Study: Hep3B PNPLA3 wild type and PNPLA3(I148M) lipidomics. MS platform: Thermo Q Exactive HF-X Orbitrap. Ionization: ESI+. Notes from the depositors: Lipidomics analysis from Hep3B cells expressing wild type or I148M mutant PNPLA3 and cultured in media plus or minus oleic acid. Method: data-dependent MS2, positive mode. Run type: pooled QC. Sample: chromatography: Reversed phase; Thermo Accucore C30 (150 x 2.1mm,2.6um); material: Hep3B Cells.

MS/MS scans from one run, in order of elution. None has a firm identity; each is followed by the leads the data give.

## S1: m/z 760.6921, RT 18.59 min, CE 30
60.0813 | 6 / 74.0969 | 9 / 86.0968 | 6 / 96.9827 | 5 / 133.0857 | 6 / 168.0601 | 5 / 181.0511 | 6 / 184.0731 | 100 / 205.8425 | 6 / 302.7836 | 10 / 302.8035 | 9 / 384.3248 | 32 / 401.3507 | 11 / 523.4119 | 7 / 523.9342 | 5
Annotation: Unknown. The spectrum may be mixed.

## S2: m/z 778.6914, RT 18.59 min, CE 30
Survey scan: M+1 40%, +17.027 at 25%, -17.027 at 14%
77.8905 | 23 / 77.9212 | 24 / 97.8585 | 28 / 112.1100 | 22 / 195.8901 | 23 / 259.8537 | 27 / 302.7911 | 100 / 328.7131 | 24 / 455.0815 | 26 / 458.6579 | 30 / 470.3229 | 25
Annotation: Composition C48H92NO6+; not identified further. A better scan would help confirm this. Much of the strong signal is not assigned to this ion.

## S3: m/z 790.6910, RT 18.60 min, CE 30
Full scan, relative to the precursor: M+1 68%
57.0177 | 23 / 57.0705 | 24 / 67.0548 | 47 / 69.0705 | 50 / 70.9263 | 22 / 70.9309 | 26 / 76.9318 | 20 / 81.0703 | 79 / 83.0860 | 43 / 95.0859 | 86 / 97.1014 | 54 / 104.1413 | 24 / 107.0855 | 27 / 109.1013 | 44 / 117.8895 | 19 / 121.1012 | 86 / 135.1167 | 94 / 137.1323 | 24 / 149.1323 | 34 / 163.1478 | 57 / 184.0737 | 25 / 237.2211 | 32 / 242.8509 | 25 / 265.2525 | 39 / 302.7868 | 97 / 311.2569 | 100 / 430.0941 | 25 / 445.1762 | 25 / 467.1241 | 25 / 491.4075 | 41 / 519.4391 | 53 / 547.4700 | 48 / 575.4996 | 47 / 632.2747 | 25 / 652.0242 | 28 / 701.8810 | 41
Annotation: Peaks explained: 135.1167 C10H15+, 121.1012 C9H13+, 95.0859 C7H11+. Composition C49H92NO6+; not identified further. Likely class: Glycerolipids.

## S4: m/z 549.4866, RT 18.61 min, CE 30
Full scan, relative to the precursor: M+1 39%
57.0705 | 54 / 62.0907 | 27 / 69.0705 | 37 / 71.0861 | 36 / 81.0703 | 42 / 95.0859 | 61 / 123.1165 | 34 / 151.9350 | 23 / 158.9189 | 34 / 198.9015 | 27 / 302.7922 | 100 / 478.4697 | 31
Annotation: No annotation.

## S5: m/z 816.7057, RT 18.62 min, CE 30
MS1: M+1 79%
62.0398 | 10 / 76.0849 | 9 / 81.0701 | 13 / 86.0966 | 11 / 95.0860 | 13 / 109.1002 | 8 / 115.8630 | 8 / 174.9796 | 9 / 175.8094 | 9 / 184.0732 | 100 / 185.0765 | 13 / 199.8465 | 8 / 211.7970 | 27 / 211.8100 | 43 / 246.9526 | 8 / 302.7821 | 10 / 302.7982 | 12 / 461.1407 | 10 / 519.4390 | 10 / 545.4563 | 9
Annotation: Unknown.

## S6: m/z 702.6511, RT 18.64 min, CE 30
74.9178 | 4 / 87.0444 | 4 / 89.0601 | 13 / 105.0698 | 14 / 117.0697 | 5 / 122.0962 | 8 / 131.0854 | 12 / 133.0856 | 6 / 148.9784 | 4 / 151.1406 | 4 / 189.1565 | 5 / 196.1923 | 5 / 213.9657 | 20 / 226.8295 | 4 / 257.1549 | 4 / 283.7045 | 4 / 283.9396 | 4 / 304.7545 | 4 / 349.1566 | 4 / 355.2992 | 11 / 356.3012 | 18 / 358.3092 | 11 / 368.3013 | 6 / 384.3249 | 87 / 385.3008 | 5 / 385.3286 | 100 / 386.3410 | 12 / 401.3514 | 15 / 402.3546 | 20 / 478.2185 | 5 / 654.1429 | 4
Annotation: No annotation. The spectrum may be mixed.

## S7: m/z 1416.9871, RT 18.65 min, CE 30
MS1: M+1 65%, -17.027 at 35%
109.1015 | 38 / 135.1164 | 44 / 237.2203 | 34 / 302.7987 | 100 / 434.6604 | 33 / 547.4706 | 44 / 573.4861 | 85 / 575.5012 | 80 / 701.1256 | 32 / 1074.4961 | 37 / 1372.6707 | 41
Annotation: Ion formula probably C77H144NO17P2+. This ion alone may not settle the call. Much of the strong signal is not assigned to this ion.

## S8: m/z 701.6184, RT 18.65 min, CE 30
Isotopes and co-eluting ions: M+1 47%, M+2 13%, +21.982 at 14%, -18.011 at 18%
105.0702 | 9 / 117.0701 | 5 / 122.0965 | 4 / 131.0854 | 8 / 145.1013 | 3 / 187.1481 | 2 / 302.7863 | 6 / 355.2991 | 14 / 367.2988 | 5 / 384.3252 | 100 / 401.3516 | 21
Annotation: Fragments: 131.0854 C10H11+, 105.0702 C8H9+. Ion formula probably C44H81N2O4+.
Candidates for C44H80N2O4 [M+H]+, with the chance of each: 0.51 CCCCCCC(O)CCCCCCCCCCC(=O)NCc1cccc(CNC(=O)CCCCCCCCCCC(O)CCCCCC)c1; 0.49 other

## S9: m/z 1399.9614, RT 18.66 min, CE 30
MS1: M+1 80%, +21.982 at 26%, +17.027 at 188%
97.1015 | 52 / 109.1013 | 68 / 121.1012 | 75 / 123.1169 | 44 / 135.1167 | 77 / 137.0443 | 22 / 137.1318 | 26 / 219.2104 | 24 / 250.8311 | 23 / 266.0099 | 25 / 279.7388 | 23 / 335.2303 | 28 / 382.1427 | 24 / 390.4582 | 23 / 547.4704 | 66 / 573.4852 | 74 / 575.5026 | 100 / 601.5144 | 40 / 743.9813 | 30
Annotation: Peaks explained: 135.1167 C10H15+, 121.1012 C9H13+. Ion formula probably C77H141O17P2+.

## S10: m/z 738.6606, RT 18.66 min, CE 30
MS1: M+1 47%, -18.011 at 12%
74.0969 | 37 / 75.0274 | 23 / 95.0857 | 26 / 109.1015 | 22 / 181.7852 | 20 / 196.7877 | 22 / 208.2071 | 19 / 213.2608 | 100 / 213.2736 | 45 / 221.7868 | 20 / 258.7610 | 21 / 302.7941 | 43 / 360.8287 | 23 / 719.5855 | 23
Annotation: No confident match or formula.

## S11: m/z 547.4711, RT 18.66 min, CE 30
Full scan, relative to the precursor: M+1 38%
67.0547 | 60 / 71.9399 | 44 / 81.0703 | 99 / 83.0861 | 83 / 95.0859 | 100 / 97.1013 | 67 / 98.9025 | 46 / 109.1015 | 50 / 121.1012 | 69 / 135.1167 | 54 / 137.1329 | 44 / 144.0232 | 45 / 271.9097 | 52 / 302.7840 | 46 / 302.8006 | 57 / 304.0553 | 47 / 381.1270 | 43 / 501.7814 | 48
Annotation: Fragments: 95.0859 C7H11+, 81.0703 C6H9+. Ion formula probably C35H63O4+.

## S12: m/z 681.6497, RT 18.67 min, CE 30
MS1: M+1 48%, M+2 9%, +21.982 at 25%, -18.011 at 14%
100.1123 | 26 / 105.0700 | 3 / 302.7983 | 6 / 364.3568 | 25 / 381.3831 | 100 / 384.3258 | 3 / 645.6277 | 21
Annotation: Composition C42H85N2O4+; not identified further.

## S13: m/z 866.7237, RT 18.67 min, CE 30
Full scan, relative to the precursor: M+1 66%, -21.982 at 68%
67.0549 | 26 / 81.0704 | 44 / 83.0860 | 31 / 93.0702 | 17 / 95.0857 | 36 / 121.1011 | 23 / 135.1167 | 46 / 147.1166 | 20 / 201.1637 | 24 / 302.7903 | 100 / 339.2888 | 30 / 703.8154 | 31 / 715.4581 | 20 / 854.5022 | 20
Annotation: Composition C55H96NO6+; not identified further. A better scan would help confirm this.

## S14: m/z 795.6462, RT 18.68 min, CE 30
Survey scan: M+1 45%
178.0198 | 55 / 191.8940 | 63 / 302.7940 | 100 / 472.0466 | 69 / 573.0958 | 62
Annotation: Ion formula probably C49H88NaO6+. This ion alone may not settle the call. Much of the strong signal is not assigned to this ion.

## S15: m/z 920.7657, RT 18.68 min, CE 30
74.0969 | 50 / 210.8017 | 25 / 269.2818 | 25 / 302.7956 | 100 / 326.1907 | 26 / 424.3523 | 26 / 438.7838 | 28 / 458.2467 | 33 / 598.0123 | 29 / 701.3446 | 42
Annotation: Ion formula probably C59H102NO6+. A better scan would help confirm this. Much of the strong signal is not assigned to this ion. The spectrum may be mixed.

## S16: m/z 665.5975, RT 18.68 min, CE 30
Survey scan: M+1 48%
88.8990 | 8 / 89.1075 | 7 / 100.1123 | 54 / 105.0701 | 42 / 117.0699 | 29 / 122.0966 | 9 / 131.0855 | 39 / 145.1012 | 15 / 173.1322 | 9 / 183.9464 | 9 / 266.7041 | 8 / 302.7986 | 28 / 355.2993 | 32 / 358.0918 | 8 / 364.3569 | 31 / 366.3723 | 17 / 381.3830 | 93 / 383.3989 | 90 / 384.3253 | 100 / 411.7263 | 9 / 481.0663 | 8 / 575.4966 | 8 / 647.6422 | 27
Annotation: Unknown.
